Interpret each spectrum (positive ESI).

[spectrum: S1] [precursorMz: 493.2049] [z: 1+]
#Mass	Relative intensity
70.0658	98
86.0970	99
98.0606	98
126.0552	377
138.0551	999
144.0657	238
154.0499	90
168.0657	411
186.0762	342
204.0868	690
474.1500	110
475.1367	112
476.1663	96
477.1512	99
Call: Likely formula C20H32N2O12 ([M+H]+, ion C20H33N2O12+). (p = 0.89). Retention time: 3.0 min.
Fragment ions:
  204.0868 = C8H14NO5+
  186.0762 = C8H12NO4+
  168.0657 = C8H10NO3+
  154.0499 = C7H8NO3+
  144.0657 = C6H10NO3+
  138.0551 = C7H8NO2+
  126.0552 = C6H8NO2+
  98.0606 = C5H8NO+
  86.0970 = C5H12N+
  70.0658 = C4H8N+

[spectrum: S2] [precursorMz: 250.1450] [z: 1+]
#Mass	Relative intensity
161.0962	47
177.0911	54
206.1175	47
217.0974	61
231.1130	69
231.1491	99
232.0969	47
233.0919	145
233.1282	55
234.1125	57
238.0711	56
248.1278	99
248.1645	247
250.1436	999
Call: Ion formula probably C14H20NO3+. Retention time: 3.0 min.

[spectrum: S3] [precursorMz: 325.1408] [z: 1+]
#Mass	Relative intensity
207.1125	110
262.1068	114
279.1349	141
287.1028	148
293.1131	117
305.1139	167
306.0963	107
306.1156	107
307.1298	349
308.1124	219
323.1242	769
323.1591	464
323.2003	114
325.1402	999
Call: Ion formula C15H21N2O6+; adduct and structure open. Retention time: 3.0 min.

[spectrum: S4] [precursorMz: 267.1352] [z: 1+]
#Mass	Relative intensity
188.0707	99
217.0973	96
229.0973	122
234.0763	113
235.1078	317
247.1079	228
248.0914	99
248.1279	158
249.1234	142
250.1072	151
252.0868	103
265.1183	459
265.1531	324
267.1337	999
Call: Likely formula C13H18N2O4 ([M+H]+, ion C13H19N2O4+). Retention time: 3.0 min.

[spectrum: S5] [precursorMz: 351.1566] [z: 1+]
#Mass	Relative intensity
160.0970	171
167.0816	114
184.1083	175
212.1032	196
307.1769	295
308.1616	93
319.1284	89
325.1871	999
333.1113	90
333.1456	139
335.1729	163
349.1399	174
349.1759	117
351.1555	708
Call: Ion formula probably C17H23N2O6+. Retention time: 3.0 min.

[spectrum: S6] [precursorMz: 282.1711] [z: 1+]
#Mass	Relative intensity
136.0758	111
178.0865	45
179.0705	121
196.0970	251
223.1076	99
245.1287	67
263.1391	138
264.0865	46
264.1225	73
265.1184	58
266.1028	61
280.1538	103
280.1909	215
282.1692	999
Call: Likely formula C15H23NO4 ([M+H]+, ion C15H24NO4+). Retention time: 3.0 min.

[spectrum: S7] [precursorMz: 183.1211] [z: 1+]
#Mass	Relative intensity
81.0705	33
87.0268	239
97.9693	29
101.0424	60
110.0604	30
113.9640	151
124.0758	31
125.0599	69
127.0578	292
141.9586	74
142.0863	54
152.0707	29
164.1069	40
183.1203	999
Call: Mass differences fit C4H8 to 127.0578. Fragments with one fitting formula: 81.0705 C6H9+. Retention time: 3.0 min.

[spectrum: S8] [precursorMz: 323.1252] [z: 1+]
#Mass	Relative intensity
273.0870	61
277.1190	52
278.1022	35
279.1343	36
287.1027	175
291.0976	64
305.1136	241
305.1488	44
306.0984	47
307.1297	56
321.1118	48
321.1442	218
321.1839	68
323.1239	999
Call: Ion formula probably C15H19N2O6+. (p = 0.64). Retention time: 3.0 min.
Fragment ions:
  323.1239 = precursor
  306.0984 = C15H16NO6+ (NH3 lost)
  305.1136 = C15H17N2O5+ (H2O lost)
  291.0976 = C14H15N2O5+ (CH4O lost)
  287.1027 = C15H15N2O4+ (2 H2O lost)
  279.1343 = C14H19N2O4+ (CO2 lost)
  278.1022 = C14H16NO5+ (CH3NO lost)
  277.1190 = C14H17N2O4+ (CH2O2 lost)
  273.0870 = C14H13N2O4+ (CH6O2 lost)

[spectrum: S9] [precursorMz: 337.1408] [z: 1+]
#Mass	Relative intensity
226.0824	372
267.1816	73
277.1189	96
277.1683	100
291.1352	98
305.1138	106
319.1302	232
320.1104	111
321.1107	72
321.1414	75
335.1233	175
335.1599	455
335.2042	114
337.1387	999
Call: Ion formula probably C16H21N2O6+. Retention time: 3.0 min.

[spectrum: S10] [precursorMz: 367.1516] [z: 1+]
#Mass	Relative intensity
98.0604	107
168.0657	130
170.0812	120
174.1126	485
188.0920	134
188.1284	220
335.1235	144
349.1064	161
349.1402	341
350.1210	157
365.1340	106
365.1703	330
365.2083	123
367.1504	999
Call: Ion formula probably C17H23N2O7+. (p = 0.82). Retention time: 3.0 min.
Fragment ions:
  367.1504 = precursor
  349.1402 = C17H21N2O6+ (H2O lost)
  335.1235 = C16H19N2O6+ (CH4O lost)
  188.1284 = C9H18NO3+
  188.0920 = C8H14NO4+
  174.1126 = C8H16NO3+
  170.0812 = C8H12NO3+
  168.0657 = C8H10NO3+
  98.0604 = C5H8NO+

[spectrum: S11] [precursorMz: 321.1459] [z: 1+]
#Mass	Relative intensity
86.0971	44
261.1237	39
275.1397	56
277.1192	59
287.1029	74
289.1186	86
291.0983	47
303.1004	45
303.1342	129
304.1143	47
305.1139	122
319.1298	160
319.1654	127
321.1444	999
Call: Ion formula C16H21N2O5+; adduct and structure open. (p = 0.98). Retention time: 3.0 min.
Fragment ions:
  321.1444 = precursor
  305.1139 = C15H17N2O5+ (CH4 lost)
  303.1342 = C16H19N2O4+ (H2O lost)
  291.0983 = C14H15N2O5+ (C2H6 lost)
  289.1186 = C15H17N2O4+ (CH4O lost)
  287.1029 = C15H15N2O4+ (CH6O lost)
  277.1192 = C14H17N2O4+ (C2H4O lost)
  275.1397 = C15H19N2O3+ (CH2O2 lost)
  261.1237 = C14H17N2O3+ (C2H4O2 lost)
  86.0971 = C5H12N+

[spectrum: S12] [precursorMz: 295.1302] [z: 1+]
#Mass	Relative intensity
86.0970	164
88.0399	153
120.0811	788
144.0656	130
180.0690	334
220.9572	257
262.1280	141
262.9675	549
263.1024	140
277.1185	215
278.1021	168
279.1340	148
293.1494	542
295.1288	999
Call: Likely formula C14H18N2O5 ([M+H]+, ion C14H19N2O5+). (p = 0.85). Retention time: 3.0 min.
Candidates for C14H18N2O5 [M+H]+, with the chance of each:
  Aspartame, COC(=O)C(Cc1ccccc1)NC(=O)C(N)CC(=O)O (9%)
  Glutamylphenylalanine, NC(CCC(=O)NC(Cc1ccccc1)C(=O)O)C(=O)O (5%)
  something else (86%)
Fragment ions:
  295.1288 = precursor
  278.1021 = C14H16NO5+ (NH3 lost)
  277.1185 = C14H17N2O4+ (H2O lost)
  263.1024 = C13H15N2O4+ (CH4O lost)
  180.0690 = C12H8N2+•
  144.0656 = C6H10NO3+
  120.0811 = C8H10N+
  88.0399 = C3H6NO2+
  86.0970 = C5H12N+

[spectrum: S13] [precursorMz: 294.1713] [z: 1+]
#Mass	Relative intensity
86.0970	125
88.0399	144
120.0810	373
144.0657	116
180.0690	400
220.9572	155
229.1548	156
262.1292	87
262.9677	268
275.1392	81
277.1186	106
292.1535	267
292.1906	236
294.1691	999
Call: Fragments with one fitting formula: 144.0657 C6H10NO3+, 120.0810 C8H10N+, 88.0399 C3H6NO2+, 86.0970 C5H12N+. Commonly read as 120.0810 (phenylalanine immonium), 86.0970 (leucine or isoleucine immonium), though other structures fit. Retention time: 3.0 min.

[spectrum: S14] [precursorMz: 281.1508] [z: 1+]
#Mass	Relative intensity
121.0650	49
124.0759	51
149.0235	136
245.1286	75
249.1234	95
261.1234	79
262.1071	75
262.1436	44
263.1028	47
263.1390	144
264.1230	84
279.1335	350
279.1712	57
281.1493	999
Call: Ion formula C14H21N2O4+; adduct and structure open. (p = 0.98). Retention time: 3.0 min.
Fragment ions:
  281.1493 = precursor
  264.1230 = C14H18NO4+ (NH3 lost)
  263.1390 = C14H19N2O3+ (H2O lost)
  249.1234 = C13H17N2O3+ (CH4O lost)
  245.1286 = C14H17N2O2+ (2 H2O lost)
  149.0235 = C8H5O3+
  124.0759 = C7H10NO+
  121.0650 = C8H9O+

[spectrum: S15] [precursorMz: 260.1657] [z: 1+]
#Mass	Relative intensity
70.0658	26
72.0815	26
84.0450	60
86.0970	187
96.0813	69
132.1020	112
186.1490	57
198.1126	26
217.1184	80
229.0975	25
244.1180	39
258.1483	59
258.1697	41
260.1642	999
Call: Likely formula C16H21NO2 ([M+H]+, ion C16H22NO2+). (p = 0.83). Retention time: 3.1 min.
Fragment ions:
  260.1642 = precursor
  132.1020 = C6H14NO2+
  96.0813 = C6H10N+
  86.0970 = C5H12N+
  84.0450 = C4H6NO+
  72.0815 = C4H10N+
  70.0658 = C4H8N+

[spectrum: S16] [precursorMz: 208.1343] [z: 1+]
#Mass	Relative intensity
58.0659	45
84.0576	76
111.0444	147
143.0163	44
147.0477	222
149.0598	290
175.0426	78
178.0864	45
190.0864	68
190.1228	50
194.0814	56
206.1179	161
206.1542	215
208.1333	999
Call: Ion formula probably C12H18NO2+. Retention time: 3.1 min.

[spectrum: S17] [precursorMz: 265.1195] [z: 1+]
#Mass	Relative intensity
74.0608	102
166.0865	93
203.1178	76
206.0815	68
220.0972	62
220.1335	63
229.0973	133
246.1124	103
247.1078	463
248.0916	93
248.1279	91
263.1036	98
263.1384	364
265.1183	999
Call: Ion formula probably C13H17N2O4+. (p = 0.88). Retention time: 3.1 min.
Fragment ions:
  265.1183 = precursor
  248.0916 = C13H14NO4+ (NH3 lost)
  247.1078 = C13H15N2O3+ (H2O lost)
  229.0973 = C13H13N2O2+ (2 H2O lost)
  220.0972 = C12H14NO3+ (CH3NO lost)
  206.0815 = C11H12NO3+ (C2H5NO lost)
  203.1178 = C12H15N2O+ (CH2O3 lost)
  166.0865 = C9H12NO2+ (C4H5NO2 lost)
  74.0608 = C3H8NO+

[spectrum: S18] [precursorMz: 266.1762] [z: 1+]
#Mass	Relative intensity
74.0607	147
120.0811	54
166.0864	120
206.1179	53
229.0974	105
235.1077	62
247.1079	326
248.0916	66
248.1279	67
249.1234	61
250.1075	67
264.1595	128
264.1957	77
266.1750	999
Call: Ion formula probably C15H24NO3+. This scan alone may not settle the call. Retention time: 3.1 min.

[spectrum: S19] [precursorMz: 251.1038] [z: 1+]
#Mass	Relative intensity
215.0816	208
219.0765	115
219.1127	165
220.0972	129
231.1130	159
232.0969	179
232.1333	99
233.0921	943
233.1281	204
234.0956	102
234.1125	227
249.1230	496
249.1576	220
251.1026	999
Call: Likely formula C12H14N2O4 ([M+H]+, ion C12H15N2O4+). Retention time: 3.1 min.

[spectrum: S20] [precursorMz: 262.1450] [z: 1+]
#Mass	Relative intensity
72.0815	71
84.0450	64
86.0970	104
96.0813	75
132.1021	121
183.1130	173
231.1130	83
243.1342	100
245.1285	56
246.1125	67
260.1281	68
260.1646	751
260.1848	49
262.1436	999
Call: Ion formula probably C15H20NO3+. The call may need more than this one scan. Retention time: 3.1 min.

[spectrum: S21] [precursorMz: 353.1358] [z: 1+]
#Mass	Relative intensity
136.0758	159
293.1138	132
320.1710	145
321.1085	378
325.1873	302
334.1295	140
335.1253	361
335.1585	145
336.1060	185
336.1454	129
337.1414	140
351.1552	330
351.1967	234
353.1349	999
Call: Ion formula C16H21N2O7+; adduct and structure open. This scan alone may not settle the call. (p = 0.93). Retention time: 3.1 min.
Fragment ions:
  353.1349 = precursor
  335.1253 = C16H19N2O6+ (H2O lost)
  321.1085 = C15H17N2O6+ (CH4O lost)
  293.1138 = C14H17N2O5+ (C2H4O2 lost)
  136.0758 = C8H10NO+

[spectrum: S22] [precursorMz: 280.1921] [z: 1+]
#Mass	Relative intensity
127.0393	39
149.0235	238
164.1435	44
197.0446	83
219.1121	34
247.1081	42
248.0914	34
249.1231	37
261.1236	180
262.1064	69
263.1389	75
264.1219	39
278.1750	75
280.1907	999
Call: Fragments with one fitting formula: 164.1435 C11H18N+. Retention time: 3.1 min.

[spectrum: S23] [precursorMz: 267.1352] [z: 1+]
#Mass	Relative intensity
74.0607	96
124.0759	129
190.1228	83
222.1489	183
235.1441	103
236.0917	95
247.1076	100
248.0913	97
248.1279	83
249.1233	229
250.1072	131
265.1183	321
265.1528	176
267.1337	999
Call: Likely formula C13H18N2O4 ([M+H]+, ion C13H19N2O4+). (p = 0.82). Retention time: 3.1 min.
Fragment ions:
  267.1337 = precursor
  250.1072 = C13H16NO4+ (NH3 lost)
  249.1233 = C13H17N2O3+ (H2O lost)
  236.0917 = C12H14NO4+ (CH5N lost)
  190.1228 = C12H16NO+ (CH3NO3 lost)
  124.0759 = C7H10NO+
  74.0607 = C3H8NO+

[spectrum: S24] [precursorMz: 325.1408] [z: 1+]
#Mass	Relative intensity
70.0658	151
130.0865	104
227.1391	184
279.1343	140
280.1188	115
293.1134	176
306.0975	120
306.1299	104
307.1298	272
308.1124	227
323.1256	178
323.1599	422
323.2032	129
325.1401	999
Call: Ion formula probably C15H21N2O6+. (p = 0.88). Retention time: 3.1 min.
Candidates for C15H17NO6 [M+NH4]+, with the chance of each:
  CCC1(O)C(=O)OCc2c1cc1n(c2=O)CCC12OCCO2 (12%)
  something else (88%)
Fragment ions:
  325.1401 = precursor
  308.1124 = C15H18NO6+ (NH3 lost)
  307.1298 = C15H19N2O5+ (H2O lost)
  293.1134 = C14H17N2O5+ (CH4O lost)
  280.1188 = C14H18NO5+ (CH3NO lost)
  279.1343 = C14H19N2O4+ (CH2O2 lost)
  227.1391 = C11H19N2O3+ (C4H2O3 lost)
  130.0865 = C6H12NO2+
  70.0658 = C4H8N+

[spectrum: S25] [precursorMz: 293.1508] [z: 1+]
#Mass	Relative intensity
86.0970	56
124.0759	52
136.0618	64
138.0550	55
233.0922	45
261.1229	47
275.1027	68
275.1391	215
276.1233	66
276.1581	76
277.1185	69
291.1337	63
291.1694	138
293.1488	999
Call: Likely formula C15H20N2O4 ([M+H]+, ion C15H21N2O4+). (p = 0.72). Retention time: 3.1 min.
Candidates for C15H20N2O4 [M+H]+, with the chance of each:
  Epiderstatin, CC1CC(C)C(O)=NC1=CC(=O)CC1CC(=O)N=C(O)C1 (42%)
  O=C(O)C(Cc1ccc(O)cc1)NC(=O)C1CCCCN1 (3%)
  Bripiodionen, CC(C)C1OC(=C2C(=O)C(CC(N)=O)N=C2O)C=CC1C (3%)
  something else (52%)
Fragment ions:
  293.1488 = precursor
  277.1185 = C14H17N2O4+ (CH4 lost)
  276.1233 = C15H18NO4+ (NH3 lost)
  275.1391 = C15H19N2O3+ (H2O lost)
  261.1229 = C14H17N2O3+ (CH4O lost)
  233.0922 = C12H13N2O3+ (C3H8O lost)
  138.0550 = C7H8NO2+
  124.0759 = C7H10NO+
  86.0970 = C5H12N+

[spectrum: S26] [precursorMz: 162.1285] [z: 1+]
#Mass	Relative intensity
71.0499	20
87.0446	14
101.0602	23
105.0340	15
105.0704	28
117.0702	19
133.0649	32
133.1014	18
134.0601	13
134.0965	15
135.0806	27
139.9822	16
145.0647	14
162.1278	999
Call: Ion formula probably C11H16N+. Retention time: 3.1 min.

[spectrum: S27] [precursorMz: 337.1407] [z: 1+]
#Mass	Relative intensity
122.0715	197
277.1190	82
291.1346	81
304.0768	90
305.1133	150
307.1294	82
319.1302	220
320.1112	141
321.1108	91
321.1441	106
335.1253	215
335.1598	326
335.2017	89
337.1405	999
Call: Ion formula probably C16H21N2O6+. (p = 0.52). Retention time: 3.1 min.
Fragment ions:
  337.1405 = precursor
  319.1302 = C16H19N2O5+ (H2O lost)
  307.1294 = C15H19N2O5+ (CH2O lost)
  305.1133 = C15H17N2O5+ (CH4O lost)
  291.1346 = C15H19N2O4+ (CH2O2 lost)
  277.1190 = C14H17N2O4+ (C2H4O2 lost)

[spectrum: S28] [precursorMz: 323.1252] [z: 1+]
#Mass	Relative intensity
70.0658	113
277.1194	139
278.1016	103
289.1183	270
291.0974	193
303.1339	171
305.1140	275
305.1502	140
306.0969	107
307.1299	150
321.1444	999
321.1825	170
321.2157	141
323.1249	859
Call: Mass differences fit H2O to 305.1140, CH4O to 291.0974, CH2O2 to 277.1194. Fragments with one fitting formula: 70.0658 C4H8N+. Retention time: 3.1 min.

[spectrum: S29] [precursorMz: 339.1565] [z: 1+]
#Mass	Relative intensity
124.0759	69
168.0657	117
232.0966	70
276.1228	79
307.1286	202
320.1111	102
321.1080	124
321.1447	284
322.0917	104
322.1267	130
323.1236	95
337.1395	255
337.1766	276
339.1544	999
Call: Ion formula probably C16H23N2O6+. (p = 0.88). Retention time: 3.1 min.
Fragment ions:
  339.1544 = precursor
  323.1236 = C15H19N2O6+ (CH4 lost)
  321.1447 = C16H21N2O5+ (H2O lost)
  307.1286 = C15H19N2O5+ (CH4O lost)
  276.1228 = C15H18NO4+ (CH5NO2 lost)
  232.0966 = C13H14NO3+
  168.0657 = C8H10NO3+
  124.0759 = C7H10NO+

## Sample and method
Listed for the study as a whole: Synechococcus, environmental samples
Acquired on: Q Exactive HF-X
Preparation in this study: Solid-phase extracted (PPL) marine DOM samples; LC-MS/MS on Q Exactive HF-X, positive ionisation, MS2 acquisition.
Method: positive mode, MS2, Q Exactive HF-X
Study: DOM Interlab-LCMS 2021 - lab 18
Repository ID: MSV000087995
